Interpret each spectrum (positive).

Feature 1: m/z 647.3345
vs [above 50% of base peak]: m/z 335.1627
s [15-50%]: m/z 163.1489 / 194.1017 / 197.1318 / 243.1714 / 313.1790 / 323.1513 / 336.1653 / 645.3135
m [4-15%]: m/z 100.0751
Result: C40H48NaO6+; most likely C20H24O3 as [2M+Na]+. No structure assigned. Another ion of the same compound would help confirm this. Confidence 0.86. tR 8.5 min.
Peaks:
m/z 335.1627 C22H23O3+
m/z 313.1790 C20H25O3+
m/z 243.1714 C15H24NaO+
m/z 197.1318 C15H17+

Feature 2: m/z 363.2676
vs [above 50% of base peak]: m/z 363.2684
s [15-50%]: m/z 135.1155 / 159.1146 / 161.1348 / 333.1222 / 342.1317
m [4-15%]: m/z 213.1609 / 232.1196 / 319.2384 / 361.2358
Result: By mass alone: 135.1155 C10H15+. tR 8.8 min.

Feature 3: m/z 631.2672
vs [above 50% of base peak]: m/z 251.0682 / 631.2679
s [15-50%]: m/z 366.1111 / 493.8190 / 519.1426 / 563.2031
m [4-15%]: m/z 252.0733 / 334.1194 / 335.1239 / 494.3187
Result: Losses from the precursor: C5H8 to 563.2031. tR 8.8 min.

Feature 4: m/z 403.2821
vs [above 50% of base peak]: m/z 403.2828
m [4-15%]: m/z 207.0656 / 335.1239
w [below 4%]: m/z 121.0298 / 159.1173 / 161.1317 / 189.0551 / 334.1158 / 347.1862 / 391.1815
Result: By mass alone: 161.1317 C12H17+. tR 9.0 min.

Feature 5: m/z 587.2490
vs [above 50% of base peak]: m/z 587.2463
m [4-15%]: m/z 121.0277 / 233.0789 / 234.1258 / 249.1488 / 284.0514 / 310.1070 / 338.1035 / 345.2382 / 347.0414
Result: No confident match or formula. tR 10.6 min.

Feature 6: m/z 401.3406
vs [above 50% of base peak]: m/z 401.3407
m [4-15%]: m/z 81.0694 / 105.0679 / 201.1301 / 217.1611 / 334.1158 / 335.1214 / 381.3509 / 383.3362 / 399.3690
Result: Composition C27H45O2+; not identified further. tR 10.8 min.

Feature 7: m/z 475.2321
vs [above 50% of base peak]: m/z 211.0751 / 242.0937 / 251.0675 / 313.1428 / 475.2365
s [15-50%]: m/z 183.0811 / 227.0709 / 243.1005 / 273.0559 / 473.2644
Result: Not annotated. tR 10.8 min.

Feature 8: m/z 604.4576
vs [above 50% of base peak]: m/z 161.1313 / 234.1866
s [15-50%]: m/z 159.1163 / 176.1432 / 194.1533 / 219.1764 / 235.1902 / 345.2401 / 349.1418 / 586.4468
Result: Losses from the precursor: H2O to 586.4468. By mass alone: 161.1313 C12H17+, 159.1163 C12H15+. tR 10.9 min.

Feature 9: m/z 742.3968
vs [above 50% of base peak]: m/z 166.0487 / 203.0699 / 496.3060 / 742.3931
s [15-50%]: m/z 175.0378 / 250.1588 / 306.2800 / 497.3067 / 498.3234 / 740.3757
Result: Not annotated. tR 11.3 min.

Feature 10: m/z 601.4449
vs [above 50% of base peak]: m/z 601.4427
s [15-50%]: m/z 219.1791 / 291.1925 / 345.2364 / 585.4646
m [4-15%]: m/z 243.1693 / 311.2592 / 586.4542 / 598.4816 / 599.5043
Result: No confident match or formula. tR 12.1 min.

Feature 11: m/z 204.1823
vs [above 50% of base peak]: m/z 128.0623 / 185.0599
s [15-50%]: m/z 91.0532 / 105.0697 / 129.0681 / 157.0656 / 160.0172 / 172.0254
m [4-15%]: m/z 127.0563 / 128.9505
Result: Not annotated. tR 15.0 min.

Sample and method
Organism or sample type: Citrus sinensis
MS platform: maXis 4G
Preparation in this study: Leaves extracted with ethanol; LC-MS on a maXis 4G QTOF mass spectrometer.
Method: maXis 4G LC-MS
Extract: ethanol
Material: leaf
Data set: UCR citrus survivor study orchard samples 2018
